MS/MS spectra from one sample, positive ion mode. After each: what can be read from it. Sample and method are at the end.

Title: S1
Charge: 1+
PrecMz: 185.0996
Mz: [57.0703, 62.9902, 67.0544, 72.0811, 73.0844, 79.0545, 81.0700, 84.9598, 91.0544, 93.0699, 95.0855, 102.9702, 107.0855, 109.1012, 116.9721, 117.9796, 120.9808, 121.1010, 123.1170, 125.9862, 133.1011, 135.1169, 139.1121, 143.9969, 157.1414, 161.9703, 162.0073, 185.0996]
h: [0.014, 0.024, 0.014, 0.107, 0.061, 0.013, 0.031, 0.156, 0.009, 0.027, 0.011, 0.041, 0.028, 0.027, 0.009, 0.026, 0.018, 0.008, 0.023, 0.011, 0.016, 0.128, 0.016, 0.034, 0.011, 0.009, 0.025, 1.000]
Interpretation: Ion formula probably C10H17OS+. Elutes at 2.5 min.

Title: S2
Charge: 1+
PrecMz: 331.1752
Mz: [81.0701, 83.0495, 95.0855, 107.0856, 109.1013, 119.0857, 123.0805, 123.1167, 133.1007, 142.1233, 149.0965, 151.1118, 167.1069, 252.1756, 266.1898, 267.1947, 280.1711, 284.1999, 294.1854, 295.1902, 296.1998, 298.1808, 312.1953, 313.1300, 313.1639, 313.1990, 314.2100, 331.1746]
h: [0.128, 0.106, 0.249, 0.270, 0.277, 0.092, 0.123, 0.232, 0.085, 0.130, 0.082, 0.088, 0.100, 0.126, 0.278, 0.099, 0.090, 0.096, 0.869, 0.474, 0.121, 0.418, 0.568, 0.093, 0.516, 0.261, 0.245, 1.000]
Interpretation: Ion formula probably C16H27O7+. Elutes at 2.5 min.

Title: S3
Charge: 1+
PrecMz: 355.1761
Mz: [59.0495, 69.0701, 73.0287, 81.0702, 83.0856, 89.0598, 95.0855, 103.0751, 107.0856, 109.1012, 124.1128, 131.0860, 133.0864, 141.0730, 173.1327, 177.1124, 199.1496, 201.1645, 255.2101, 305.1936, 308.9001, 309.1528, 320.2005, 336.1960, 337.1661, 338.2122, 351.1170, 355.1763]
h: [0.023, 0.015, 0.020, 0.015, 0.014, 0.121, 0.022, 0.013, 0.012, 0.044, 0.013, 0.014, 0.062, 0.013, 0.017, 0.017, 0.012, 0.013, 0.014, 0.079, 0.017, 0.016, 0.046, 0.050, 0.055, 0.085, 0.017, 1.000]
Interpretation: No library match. Formula: undetermined. Losses from the precursor: H2O to 337.1661. By mass alone: 173.1327 C13H17+, 133.0864 C6H13O3+, 131.0860 C10H11+, 124.1128 C8H14N+, 109.1012 C8H13+, 107.0856 C8H11+, 95.0855 C7H11+, 89.0598 C4H9O2+, 83.0856 C6H11+, 81.0702 C6H9+, 73.0287 C3H5O2+, 69.0701 C5H9+, 59.0495 C3H7O+. Elutes at 2.7 min.

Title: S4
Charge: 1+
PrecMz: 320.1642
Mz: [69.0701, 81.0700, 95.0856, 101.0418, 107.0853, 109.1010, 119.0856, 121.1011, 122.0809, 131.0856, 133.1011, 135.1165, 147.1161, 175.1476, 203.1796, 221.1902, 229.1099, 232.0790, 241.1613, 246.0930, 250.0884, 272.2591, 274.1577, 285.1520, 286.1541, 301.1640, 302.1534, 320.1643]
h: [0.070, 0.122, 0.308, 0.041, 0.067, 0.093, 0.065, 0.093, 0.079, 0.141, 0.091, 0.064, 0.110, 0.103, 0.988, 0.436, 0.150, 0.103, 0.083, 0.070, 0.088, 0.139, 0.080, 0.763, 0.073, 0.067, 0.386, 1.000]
annotation: ["C5H9+", "C6H9+", "C7H11+", null, "C8H11+", "C8H13+", "C9H11+", "C9H13+", null, "C10H11+", "C10H13+", "C10H15+", "C11H15+", null, null, null, "C14H15NO2+•", null, null, null, null, null, null, "C21H19N+•", null, null, "C21H20NO+ loss of H2O", "C21H22NO2+ precursor"]
Interpretation: Ion formula probably C21H22NO2+. This ion alone may not settle the call. Elutes at 2.7 min.

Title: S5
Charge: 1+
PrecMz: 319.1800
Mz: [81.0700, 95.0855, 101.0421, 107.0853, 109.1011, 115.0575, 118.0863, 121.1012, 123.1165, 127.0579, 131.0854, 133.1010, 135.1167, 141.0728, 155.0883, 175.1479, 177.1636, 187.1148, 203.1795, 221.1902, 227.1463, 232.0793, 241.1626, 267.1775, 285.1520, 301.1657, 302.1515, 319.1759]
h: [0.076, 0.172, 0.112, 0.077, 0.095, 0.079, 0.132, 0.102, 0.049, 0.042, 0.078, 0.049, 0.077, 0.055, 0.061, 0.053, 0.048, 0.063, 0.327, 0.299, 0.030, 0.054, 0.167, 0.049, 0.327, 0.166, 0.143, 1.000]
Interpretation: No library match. Formula: undetermined. By mass alone: 135.1167 C10H15+, 133.1010 C10H13+, 131.0854 C10H11+, 123.1165 C9H15+, 121.1012 C9H13+, 118.0863 C5H12NO2+, 109.1011 C8H13+, 107.0853 C8H11+, 95.0855 C7H11+, 81.0700 C6H9+. Elutes at 2.7 min.

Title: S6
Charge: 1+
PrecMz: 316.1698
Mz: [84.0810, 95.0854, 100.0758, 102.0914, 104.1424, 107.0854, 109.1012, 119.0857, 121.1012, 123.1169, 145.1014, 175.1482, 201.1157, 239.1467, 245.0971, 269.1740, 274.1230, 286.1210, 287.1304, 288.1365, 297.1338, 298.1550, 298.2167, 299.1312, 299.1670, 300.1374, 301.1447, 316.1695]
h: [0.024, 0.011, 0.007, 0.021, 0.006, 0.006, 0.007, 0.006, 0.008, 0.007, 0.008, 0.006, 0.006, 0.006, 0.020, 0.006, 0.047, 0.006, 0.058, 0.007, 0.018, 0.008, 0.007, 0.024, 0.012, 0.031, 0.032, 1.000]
annotation: ["C5H10N+", "C7H11+", "C5H10NO+", "C5H12NO+", null, "C8H11+", "C8H13+", "C9H11+", "C9H13+", "C9H15+", "C11H13+", null, "C13H15NO+•", null, "C18H13O+ loss of C4H9N", null, "C19H16NO+ loss of C3H6", null, "C20H17NO+•", null, null, null, null, null, "C22H21N+•", "C21H18NO+ loss of CH4", null, "C22H22NO+ precursor"]
Interpretation: Ion formula probably C22H22NO+. Elutes at 2.8 min.

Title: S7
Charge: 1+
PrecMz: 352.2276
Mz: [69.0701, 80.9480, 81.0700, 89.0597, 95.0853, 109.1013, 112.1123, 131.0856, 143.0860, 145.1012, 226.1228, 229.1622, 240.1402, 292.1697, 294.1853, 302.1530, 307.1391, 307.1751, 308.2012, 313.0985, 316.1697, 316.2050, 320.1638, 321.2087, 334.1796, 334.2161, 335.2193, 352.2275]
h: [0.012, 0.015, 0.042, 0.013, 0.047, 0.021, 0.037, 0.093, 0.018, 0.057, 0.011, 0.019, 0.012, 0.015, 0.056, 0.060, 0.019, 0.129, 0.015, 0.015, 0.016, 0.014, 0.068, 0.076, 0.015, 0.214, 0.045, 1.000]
annotation: ["C5H9+", null, "C6H9+", null, "C7H11+", "C8H13+", "C7H14N+", "C10H11+", "C11H11+", "C11H13+", "C15H16NO+", null, null, "C20H22NO+ loss of C3H8O", "C20H24NO+ loss of C3H6O", null, null, null, "C21H26NO+ loss of C2H4O", null, null, "C23H26N+ loss of 2 H2O", null, "C22H27NO+•", null, "C23H28NO+ loss of H2O", null, "C23H30NO2+ precursor"]
Interpretation: Ion formula probably C23H30NO2+. Elutes at 2.8 min.

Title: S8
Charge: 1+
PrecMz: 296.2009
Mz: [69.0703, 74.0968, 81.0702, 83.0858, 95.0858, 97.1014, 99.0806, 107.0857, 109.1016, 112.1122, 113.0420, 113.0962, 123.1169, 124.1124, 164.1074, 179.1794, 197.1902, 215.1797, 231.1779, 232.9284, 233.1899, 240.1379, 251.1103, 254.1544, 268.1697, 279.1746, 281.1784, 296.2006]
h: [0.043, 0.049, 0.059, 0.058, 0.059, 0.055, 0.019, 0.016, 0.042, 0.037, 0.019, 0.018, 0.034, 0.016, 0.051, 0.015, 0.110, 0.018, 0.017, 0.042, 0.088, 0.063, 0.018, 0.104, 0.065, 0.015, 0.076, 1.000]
annotation: ["C5H9+", "C4H12N+", "C6H9+", "C6H11+", "C7H11+", "C7H13+", "C6H11O+", "C8H11+", "C8H13+", "C7H14N+", null, "C7H13O+", "C9H15+", "C8H14N+", "C10H14NO+", null, null, "C16H23+ loss of C4H3NO", null, null, null, "C16H18NO+ loss of C4H8", null, "C17H20NO+ loss of C3H6", "C18H22NO+ loss of C2H4", "C20H23O+ loss of NH3", "C19H23NO+•", "C20H26NO+ precursor"]
Interpretation: Ion formula probably C20H26NO+. Elutes at 2.8 min.

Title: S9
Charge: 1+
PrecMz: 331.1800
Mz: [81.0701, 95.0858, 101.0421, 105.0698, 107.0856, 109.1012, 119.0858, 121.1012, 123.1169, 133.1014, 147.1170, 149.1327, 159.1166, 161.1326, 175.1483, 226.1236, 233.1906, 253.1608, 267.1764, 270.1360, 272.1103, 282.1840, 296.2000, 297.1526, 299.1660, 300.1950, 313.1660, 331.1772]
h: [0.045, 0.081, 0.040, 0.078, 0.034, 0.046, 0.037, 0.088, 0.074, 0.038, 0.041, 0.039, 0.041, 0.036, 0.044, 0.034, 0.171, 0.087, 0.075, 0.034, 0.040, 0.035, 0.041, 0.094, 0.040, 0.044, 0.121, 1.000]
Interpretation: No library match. Formula: undetermined. By mass alone: 161.1326 C12H17+, 159.1166 C12H15+, 149.1327 C11H17+, 147.1170 C11H15+, 133.1014 C10H13+, 123.1169 C9H15+, 121.1012 C9H13+, 119.0858 C9H11+, 109.1012 C8H13+, 107.0856 C8H11+, 105.0698 C8H9+, 95.0858 C7H11+, 81.0701 C6H9+. Elutes at 2.8 min.

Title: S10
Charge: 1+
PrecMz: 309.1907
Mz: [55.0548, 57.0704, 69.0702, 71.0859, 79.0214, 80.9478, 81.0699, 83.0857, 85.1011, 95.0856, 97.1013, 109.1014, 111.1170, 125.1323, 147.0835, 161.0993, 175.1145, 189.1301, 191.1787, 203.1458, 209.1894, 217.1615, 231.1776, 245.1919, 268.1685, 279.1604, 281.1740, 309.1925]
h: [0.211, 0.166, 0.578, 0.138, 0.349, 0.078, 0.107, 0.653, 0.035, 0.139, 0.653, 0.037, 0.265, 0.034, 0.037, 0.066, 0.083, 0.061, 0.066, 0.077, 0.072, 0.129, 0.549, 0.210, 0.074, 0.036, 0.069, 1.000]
annotation: ["C4H7+", "C4H9+", "C5H9+", "C5H11+", null, null, "C6H9+", "C6H11+", "C6H13+", "C7H11+", "C7H13+", "C8H13+", "C8H15+", "C9H17+", null, null, null, null, null, null, null, null, null, null, null, null, null, "C14H29O7+ precursor"]
Interpretation: Ion formula probably C14H29O7+. This ion alone may not settle the call. Elutes at 2.9 min.

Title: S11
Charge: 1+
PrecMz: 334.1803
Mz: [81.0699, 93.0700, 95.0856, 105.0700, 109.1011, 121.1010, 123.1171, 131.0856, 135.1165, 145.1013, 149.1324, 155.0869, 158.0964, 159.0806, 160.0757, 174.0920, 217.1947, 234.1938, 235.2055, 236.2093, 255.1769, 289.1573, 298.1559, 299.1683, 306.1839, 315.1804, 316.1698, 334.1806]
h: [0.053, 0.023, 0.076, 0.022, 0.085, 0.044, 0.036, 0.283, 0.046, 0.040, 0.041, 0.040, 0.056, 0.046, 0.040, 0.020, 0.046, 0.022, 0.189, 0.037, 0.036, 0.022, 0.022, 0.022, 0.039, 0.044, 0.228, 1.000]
annotation: ["C6H9+", "C7H9+", "C7H11+", "C8H9+", "C8H13+", "C9H13+", "C9H15+", "C10H11+", "C10H15+", "C11H13+", "C11H17+", null, "C11H12N+", "C11H11O+", "C10H10NO+", "C11H12NO+", null, null, null, null, null, null, null, null, null, null, "C22H22NO+ loss of H2O", "C22H24NO2+ precursor"]
Interpretation: Ion formula probably C22H24NO2+. Elutes at 2.9 min.

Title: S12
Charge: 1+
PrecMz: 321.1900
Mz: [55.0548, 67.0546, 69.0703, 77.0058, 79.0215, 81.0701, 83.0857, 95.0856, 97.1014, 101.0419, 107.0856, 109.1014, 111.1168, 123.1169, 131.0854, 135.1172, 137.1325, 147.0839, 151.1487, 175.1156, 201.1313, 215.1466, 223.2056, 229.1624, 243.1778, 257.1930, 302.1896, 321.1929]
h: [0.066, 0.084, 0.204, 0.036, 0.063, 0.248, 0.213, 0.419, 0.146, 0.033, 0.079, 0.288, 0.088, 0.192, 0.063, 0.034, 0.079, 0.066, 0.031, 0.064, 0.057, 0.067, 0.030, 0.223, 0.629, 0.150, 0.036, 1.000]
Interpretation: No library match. Formula: undetermined. By mass alone: 137.1325 C10H17+, 135.1172 C10H15+, 131.0854 C10H11+, 123.1169 C9H15+, 111.1168 C8H15+, 109.1014 C8H13+, 107.0856 C8H11+, 97.1014 C7H13+, 95.0856 C7H11+, 83.0857 C6H11+, 81.0701 C6H9+, 69.0703 C5H9+, 67.0546 C5H7+, 55.0548 C4H7+. Elutes at 2.9 min.

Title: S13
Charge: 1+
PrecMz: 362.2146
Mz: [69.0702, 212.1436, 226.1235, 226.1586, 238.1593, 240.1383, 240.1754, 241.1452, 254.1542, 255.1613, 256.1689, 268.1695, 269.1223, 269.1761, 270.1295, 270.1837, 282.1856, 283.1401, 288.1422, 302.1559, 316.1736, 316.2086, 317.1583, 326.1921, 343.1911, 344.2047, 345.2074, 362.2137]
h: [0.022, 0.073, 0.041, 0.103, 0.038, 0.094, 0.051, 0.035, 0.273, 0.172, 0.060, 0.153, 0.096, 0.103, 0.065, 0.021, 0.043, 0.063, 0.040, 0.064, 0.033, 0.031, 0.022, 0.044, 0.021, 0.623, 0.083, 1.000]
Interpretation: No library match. Candidate ion formulas, none certain: C21H32NO2S+ 0.86. If right, neutral C21H31NO2S, [M+H]+. Under C21H32NO2S+: assigned ions: 344.2047 C21H30NOS+, 316.2086 C20H30NS+, 316.1736 C19H26NOS+, 288.1422 C17H22NOS+, 282.1856 C19H24NO+, 268.1695 C18H22NO+, 256.1689 C17H22NO+, 254.1542 C17H20NO+, 240.1754 C17H22N+, 240.1383 C16H18NO+, 238.1593 C17H20N+, 226.1586 C16H20N+, 226.1235 C15H16NO+, 212.1436 C15H18N+. Losses from the precursor: H2O to 344.2047. Elutes at 2.9 min.

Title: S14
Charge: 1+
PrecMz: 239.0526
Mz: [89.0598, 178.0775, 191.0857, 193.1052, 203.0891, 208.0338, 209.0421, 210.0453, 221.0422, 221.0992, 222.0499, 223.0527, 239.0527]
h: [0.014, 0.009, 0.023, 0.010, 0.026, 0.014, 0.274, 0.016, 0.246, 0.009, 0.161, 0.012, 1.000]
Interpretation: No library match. Candidate ion formulas, none certain: C15H11OS+ 0.47; C9H12NaO6+ 0.31. Losses from the precursor: H2O to 221.0422, CH2O to 209.0421. By mass alone: 89.0598 C4H9O2+. Elutes at 2.9 min.

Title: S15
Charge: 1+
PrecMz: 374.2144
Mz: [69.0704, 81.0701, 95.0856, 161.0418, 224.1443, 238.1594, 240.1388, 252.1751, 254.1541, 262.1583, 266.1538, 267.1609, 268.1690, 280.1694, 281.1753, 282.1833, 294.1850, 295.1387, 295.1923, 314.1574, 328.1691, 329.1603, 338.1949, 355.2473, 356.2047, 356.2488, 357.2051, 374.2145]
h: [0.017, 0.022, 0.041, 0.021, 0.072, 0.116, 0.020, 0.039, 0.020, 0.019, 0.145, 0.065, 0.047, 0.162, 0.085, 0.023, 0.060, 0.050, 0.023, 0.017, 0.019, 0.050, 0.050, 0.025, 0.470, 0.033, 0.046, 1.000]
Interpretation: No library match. Candidate ion formulas, none certain: C22H32NO2S+ 0.27. Losses from the precursor: H2O to 356.2047. By mass alone: 95.0856 C7H11+. Elutes at 3.0 min.

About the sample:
Source given for the study: environmental samples
Instrument: Q Exactive
Preparation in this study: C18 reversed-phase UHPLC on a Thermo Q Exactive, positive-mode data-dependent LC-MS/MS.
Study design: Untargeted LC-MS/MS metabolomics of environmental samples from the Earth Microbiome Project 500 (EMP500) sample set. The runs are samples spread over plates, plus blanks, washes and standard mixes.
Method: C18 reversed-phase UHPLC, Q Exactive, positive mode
Study: EMP 500 Metabolomics
Keywords: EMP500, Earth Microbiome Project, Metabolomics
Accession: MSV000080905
